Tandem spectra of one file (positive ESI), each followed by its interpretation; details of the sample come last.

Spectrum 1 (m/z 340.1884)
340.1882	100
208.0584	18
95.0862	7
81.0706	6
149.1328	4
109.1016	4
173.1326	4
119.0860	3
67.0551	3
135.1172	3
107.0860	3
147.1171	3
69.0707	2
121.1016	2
Fragments with one fitting formula: 149.1328 C11H17+, 147.1171 C11H15+, 121.1016 C9H13+, 119.0860 C9H11+, 109.1016 C8H13+, 107.0860 C8H11+, 95.0862 C7H11+, 81.0706 C6H9+, 69.0707 C5H9+, 67.0551 C5H7+. Retention time: 39.2 min.

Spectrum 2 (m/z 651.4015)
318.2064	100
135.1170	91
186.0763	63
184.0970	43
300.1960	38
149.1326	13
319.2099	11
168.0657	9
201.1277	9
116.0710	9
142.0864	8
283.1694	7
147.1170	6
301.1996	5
Fragments with one fitting formula: 149.1326 C11H17+, 147.1170 C11H15+, 116.0710 C5H10NO2+. Retention time: 39.2 min.

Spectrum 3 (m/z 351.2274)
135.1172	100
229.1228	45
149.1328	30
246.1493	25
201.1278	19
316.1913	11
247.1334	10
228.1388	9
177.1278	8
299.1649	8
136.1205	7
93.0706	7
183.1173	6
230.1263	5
Fragments with one fitting formula: 149.1328 C11H17+, 93.0706 C7H9+. Retention time: 39.3 min.

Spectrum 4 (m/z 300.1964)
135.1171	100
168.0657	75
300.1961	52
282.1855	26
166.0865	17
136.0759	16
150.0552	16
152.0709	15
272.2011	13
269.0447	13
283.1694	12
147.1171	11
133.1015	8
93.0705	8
Fragments with one fitting formula: 147.1171 C11H15+, 133.1015 C10H13+, 93.0705 C7H9+. Retention time: 39.3 min.

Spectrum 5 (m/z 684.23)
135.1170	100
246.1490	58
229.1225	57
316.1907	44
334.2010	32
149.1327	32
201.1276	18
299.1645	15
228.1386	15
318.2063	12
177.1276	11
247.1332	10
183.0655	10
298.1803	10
Fragments with one fitting formula: 149.1327 C11H17+. Retention time: 39.3 min.

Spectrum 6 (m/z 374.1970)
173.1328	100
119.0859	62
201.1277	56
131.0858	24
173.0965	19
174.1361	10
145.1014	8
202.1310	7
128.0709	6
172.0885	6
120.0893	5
Fragments with one fitting formula: 145.1014 C11H13+, 131.0858 C10H11+, 119.0859 C9H11+. Retention time: 39.3 min.

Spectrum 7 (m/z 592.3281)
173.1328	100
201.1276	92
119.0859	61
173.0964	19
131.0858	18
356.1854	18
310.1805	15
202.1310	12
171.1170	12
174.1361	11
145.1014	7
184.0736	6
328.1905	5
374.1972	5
Fragments with one fitting formula: 171.1170 C13H15+, 145.1014 C11H13+, 131.0858 C10H11+, 119.0859 C9H11+. Retention time: 39.3 min.

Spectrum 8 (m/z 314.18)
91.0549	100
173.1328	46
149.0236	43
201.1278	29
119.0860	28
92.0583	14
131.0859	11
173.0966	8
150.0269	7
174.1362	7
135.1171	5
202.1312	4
Fragments with one fitting formula: 119.0860 C9H11+, 91.0549 C7H7+. Often a marker: 91.0549 (benzyl or tropylium); isomers are possible. Retention time: 39.3 min.

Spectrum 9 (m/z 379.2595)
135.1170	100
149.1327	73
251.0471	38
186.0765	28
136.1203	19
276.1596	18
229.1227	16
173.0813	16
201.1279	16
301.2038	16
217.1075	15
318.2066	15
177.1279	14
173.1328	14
Fragments with one fitting formula: 149.1327 C11H17+. Retention time: 39.3 min.

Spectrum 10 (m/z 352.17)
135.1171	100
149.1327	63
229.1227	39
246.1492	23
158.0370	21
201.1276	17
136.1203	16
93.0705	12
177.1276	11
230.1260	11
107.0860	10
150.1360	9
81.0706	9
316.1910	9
Fragments with one fitting formula: 149.1327 C11H17+, 107.0860 C8H11+, 93.0705 C7H9+, 81.0706 C6H9+. Retention time: 39.3 min.

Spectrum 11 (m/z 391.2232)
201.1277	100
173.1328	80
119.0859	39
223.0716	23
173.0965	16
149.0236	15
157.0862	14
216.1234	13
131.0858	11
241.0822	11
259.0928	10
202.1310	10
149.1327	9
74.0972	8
Fragments with one fitting formula: 149.1327 C11H17+, 131.0858 C10H11+, 119.0859 C9H11+, 74.0972 C4H12N+. Retention time: 39.4 min.

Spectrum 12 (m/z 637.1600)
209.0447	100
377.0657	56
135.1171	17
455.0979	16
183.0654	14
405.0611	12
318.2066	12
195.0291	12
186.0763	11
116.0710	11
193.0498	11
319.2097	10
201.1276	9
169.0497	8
Fragments with one fitting formula: 116.0710 C5H10NO2+. Retention time: 39.4 min.

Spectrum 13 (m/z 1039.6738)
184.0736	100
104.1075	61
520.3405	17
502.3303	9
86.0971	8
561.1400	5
Fragments with one fitting formula: 104.1075 C5H14NO+, 86.0971 C5H12N+. Often a marker: 104.1075 (choline); isomers are possible. Retention time: 39.4 min.

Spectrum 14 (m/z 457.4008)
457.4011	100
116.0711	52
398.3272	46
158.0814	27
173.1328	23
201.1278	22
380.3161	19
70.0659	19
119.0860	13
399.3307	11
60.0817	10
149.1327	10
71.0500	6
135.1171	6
Fragments with one fitting formula: 149.1327 C11H17+, 119.0860 C9H11+, 116.0711 C5H10NO2+, 71.0500 C4H7O+, 70.0659 C4H8N+, 60.0817 C3H10N+. Often a marker: 70.0659 (proline immonium); isomers are possible. Retention time: 39.4 min.

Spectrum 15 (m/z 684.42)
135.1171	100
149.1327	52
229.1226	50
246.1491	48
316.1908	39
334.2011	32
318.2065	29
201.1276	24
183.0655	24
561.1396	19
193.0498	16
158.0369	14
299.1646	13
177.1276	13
Fragments with one fitting formula: 149.1327 C11H17+. Retention time: 39.4 min.

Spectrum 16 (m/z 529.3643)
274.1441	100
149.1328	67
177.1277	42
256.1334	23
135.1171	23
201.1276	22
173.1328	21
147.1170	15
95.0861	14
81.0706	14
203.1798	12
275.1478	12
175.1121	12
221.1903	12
Fragments with one fitting formula: 149.1328 C11H17+, 147.1170 C11H15+, 95.0861 C7H11+, 81.0706 C6H9+. Retention time: 39.4 min.

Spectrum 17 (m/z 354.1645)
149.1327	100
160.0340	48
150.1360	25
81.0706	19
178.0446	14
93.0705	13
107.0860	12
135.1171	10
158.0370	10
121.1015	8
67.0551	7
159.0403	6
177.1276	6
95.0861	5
Fragments with one fitting formula: 149.1327 C11H17+, 121.1015 C9H13+, 107.0860 C8H11+, 93.0705 C7H9+, 81.0706 C6H9+, 67.0551 C5H7+. Retention time: 39.4 min.

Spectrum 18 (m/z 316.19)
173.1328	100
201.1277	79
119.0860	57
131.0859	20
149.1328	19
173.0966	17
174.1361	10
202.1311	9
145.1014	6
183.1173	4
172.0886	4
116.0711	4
Fragments with one fitting formula: 149.1328 C11H17+, 145.1014 C11H13+, 131.0859 C10H11+, 119.0860 C9H11+. Retention time: 39.4 min.

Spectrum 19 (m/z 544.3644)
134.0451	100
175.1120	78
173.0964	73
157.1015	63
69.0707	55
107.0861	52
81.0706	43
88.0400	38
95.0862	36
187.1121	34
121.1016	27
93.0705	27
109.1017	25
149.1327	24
Fragments with one fitting formula: 157.1015 C12H13+, 149.1327 C11H17+, 121.1016 C9H13+, 109.1017 C8H13+, 107.0861 C8H11+, 95.0862 C7H11+, 93.0705 C7H9+, 88.0400 C3H6NO2+, 81.0706 C6H9+, 69.0707 C5H9+. Retention time: 39.4 min.

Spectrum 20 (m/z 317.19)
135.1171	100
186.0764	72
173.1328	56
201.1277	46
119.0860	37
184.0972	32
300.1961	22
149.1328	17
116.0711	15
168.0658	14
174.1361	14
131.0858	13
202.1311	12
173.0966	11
Fragments with one fitting formula: 149.1328 C11H17+, 131.0858 C10H11+, 119.0860 C9H11+, 116.0711 C5H10NO2+. Retention time: 39.4 min.

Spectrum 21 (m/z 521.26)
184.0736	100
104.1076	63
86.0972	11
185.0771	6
Fragments with one fitting formula: 104.1076 C5H14NO+, 86.0972 C5H12N+. Often a marker: 104.1076 (choline); isomers are possible. Retention time: 39.4 min.

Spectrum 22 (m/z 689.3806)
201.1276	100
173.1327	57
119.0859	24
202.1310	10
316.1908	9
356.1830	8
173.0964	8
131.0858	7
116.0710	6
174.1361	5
Fragments with one fitting formula: 131.0858 C10H11+, 119.0859 C9H11+, 116.0710 C5H10NO2+. Retention time: 39.5 min.

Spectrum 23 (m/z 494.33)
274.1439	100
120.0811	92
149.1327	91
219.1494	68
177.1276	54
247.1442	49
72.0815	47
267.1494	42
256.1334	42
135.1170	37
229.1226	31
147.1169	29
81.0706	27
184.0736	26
Fragments with one fitting formula: 149.1327 C11H17+, 147.1169 C11H15+, 120.0811 C8H10N+, 81.0706 C6H9+, 72.0815 C4H10N+. Often a marker: 120.0811 (phenylalanine immonium); isomers are possible. Retention time: 39.5 min.

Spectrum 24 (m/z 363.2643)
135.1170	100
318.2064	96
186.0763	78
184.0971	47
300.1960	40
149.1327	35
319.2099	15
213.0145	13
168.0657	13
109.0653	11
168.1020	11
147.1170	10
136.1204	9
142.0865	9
Fragments with one fitting formula: 149.1327 C11H17+, 147.1170 C11H15+, 109.0653 C7H9O+. Retention time: 39.5 min.

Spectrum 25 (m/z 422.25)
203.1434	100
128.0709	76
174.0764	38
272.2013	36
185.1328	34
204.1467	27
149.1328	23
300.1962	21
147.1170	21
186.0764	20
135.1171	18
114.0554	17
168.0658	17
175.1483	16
Fragments with one fitting formula: 149.1328 C11H17+, 147.1170 C11H15+, 114.0554 C5H8NO2+. Retention time: 39.5 min.

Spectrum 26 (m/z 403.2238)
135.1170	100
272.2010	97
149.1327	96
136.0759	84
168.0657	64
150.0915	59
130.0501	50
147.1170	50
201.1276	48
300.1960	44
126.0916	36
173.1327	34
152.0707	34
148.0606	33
Fragments with one fitting formula: 149.1327 C11H17+, 147.1170 C11H15+, 130.0501 C5H8NO3+. Retention time: 39.5 min.

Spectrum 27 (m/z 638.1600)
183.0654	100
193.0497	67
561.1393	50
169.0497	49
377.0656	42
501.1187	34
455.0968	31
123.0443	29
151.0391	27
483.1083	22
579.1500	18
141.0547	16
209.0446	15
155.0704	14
Unassigned. Retention time: 39.5 min.

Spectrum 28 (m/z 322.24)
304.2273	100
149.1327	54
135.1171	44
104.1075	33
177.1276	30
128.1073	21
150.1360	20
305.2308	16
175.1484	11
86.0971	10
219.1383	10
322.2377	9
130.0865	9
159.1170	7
Fragments with one fitting formula: 104.1075 C5H14NO+, 86.0971 C5H12N+. Often a marker: 104.1075 (choline); isomers are possible. Retention time: 39.5 min.

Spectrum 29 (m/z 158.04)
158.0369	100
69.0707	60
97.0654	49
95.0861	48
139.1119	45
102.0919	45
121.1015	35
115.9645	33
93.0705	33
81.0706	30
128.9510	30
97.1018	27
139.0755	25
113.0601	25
Fragments with one fitting formula: 113.0601 C6H9O2+, 97.0654 C6H9O+, 93.0705 C7H9+, 81.0706 C6H9+. Retention time: 39.5 min.

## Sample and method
Source: Aspergillus aculeatus
Instrument: Q Exactive
Data set: FAC-MS A terreus
Tags: FAC-MS
